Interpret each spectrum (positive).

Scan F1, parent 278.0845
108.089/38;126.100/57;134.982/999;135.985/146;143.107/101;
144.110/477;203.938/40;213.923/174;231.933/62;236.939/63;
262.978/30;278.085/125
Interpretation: Best ion formula, uncertain: C9H19NaO6P+. The selected precursor is its M+1 isotope peak. RT 15.8 min.

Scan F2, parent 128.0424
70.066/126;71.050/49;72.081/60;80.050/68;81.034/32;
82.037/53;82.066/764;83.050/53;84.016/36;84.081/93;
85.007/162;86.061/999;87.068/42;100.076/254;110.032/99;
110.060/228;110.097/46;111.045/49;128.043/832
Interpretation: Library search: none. Formula: undetermined. Low-mass fragments fit 82.066 C5H8N+, 80.050 C5H6N+. RT 15.9 min.

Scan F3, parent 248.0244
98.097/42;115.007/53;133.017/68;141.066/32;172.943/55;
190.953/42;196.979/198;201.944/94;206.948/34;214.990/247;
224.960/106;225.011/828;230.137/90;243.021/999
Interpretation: Reads as metal adduct ion. RT 15.9 min.

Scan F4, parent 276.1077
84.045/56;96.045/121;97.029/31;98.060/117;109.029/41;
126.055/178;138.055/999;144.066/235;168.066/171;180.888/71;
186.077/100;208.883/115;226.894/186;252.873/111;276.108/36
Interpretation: Likely N-Acetylmuramic Acid, CC(=O)NC1C(O)OC(CO)C(O)C1OC(C)C(=O)O (C11H19NO8, [M+H-H2O]+). Class: Organooxygen compounds. RT 16.0 min.
Ranked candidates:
  N-Acetylmuramic Acid, CC(=O)NC1C(O)OC(CO)C(O)C1OC(C)C(=O)O as [M+H-H2O]+, p=0.75
  CC(O)=NC1C2OCC(O2)C(O)C1OC(C)C(=O)O as [M+H]+, p=0.13
  something else, p=0.12

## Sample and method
Sample origin: Streptomyces clavuligerus
MS platform: Q Exactive
Study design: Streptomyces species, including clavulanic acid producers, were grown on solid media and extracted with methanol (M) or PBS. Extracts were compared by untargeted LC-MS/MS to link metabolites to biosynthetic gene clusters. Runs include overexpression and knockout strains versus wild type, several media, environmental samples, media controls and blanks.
Extract: methanol
Genotype: nocE overexpression
Study: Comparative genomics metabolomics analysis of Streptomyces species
